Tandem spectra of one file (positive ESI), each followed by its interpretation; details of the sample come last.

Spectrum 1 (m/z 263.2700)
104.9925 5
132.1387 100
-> Ion formula probably C14H35N2O2+. Estimated probability 0.74. Observed at 24.8 min.
Fragment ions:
- 132.1387: C7H18NO+

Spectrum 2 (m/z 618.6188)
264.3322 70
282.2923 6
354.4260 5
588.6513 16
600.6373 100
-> Ion formula probably C41H80NO2+. A better scan would help confirm this. Some main peaks are unassigned, so the spectrum may be mixed. Observed at 24.9 min.

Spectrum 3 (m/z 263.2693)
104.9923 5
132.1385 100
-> Ion formula probably C14H35N2O2+. Estimated probability 0.74. Observed at 25.0 min.
Fragment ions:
- 132.1385: C7H18NO+

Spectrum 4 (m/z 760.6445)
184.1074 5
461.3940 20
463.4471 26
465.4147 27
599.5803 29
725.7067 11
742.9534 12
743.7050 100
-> Ion formula C47H86NO6+; adduct and structure open. A better scan would help confirm this. Some main peaks are unassigned, so the spectrum may be mixed. Observed at 25.0 min.

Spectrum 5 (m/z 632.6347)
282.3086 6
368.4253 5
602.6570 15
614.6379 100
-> Likely inorganic or metal-containing ion. Estimated probability 0.80. Observed at 25.3 min.

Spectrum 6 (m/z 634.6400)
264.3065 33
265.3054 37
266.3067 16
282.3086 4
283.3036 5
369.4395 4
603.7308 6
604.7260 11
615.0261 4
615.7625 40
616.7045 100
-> Ion formula probably C42H82NO2+. The selected precursor is its M+2 isotope peak. Observed at 25.3 min.

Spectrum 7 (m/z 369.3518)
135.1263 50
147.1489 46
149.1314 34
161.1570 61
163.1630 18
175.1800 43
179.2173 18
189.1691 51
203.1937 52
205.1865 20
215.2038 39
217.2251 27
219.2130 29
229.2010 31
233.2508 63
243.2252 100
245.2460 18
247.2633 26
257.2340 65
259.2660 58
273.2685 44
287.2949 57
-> Ion formula C27H45+; adduct and structure open. A better scan would help confirm this. Some main peaks are unassigned, so the spectrum may be mixed. Observed at 25.4 min.

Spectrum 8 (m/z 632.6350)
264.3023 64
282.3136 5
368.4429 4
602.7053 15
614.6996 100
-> Ion formula probably C42H82NO2+. A better scan would help confirm this. Some main peaks are unassigned, so the spectrum may be mixed. Observed at 25.4 min.

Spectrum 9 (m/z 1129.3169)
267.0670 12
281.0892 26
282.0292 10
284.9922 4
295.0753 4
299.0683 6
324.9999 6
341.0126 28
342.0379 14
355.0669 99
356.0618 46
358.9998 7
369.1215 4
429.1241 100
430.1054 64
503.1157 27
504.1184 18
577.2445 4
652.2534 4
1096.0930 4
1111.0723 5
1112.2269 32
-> Likely siloxane background ion. A better scan would help confirm this. Estimated probability 0.93. Observed at 25.5 min.

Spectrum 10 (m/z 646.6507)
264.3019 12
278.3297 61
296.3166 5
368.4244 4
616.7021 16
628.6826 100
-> Ion formula C43H84NO2+; adduct and structure open. A better scan would help confirm this. Some main peaks are unassigned, so the spectrum may be mixed. Observed at 25.6 min.

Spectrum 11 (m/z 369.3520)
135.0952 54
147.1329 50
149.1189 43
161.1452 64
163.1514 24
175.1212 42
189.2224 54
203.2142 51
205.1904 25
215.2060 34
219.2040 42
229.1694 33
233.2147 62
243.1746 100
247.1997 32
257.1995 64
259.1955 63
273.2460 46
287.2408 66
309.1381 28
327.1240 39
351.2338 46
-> Ion formula C27H45+; adduct and structure open. A better scan would help confirm this. Some main peaks are unassigned, so the spectrum may be mixed. Observed at 25.6 min.

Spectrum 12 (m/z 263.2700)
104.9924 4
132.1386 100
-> Ion formula probably C14H35N2O2+. Estimated probability 0.74. Observed at 25.6 min.
Fragment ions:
- 132.1386: C7H18NO+

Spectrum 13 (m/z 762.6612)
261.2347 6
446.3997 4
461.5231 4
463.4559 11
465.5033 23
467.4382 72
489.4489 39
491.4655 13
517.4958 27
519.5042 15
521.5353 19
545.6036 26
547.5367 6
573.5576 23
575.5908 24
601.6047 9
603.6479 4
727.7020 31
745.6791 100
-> Ion formula probably C47H88NO6+. A better scan would help confirm this. Observed at 25.7 min.

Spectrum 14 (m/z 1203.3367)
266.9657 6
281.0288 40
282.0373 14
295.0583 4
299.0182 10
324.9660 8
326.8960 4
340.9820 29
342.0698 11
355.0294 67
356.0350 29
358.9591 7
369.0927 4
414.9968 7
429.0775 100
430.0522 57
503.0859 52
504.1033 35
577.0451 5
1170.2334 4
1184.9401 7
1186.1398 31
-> Likely siloxane background ion. A better scan would help confirm this. Estimated probability 0.93. Observed at 25.8 min.

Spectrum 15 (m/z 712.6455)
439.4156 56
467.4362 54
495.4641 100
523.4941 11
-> Ion formula probably C43H86NO6+. Estimated probability 0.57. Observed at 26.0 min.
Fragment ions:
- 439.4156: C28H55O3+

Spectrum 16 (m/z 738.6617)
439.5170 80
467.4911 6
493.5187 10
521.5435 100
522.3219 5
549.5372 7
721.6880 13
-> Ion formula C45H88NO6+; adduct and structure open. A better scan would help confirm this. Some main peaks are unassigned, so the spectrum may be mixed. Observed at 26.0 min.

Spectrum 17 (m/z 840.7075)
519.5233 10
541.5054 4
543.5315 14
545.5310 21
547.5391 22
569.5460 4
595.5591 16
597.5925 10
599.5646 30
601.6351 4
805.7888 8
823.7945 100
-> Ion formula probably C53H94NO6+. A better scan would help confirm this. Some main peaks are unassigned, so the spectrum may be mixed. Observed at 26.0 min.

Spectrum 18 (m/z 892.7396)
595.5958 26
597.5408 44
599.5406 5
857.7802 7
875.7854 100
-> Ion formula C57H98NO6+; adduct and structure open. A better scan would help confirm this. Some main peaks are unassigned, so the spectrum may be mixed. Observed at 26.0 min.

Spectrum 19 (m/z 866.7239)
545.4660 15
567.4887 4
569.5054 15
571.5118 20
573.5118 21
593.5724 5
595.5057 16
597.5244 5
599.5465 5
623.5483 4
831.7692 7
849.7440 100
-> Ion formula probably C55H96NO6+. Some main peaks are unassigned, so the spectrum may be mixed. Observed at 26.1 min.

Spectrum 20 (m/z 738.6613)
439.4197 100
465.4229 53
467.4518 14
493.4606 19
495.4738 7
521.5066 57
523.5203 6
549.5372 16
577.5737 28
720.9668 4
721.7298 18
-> Ion formula C45H88NO6+; adduct and structure open. A better scan would help confirm this. Observed at 26.1 min.

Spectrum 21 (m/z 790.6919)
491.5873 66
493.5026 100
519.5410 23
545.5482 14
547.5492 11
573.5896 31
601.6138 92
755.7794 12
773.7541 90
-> Ion formula probably C49H92NO6+. Observed at 26.1 min.

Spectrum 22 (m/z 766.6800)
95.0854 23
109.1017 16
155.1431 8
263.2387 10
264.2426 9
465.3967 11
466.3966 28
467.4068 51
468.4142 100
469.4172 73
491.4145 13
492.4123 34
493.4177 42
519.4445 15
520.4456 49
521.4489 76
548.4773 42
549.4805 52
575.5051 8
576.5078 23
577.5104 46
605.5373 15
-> Low-mass fragments fit 109.1017 C8H13+, 95.0854 C7H11+. Formula: undetermined. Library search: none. Observed at 26.1 min.

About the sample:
Instrument: LTQ Velos ETD
Method: LC-MS/MS lipidomics, positive mode
Run type: pooled QC
Project: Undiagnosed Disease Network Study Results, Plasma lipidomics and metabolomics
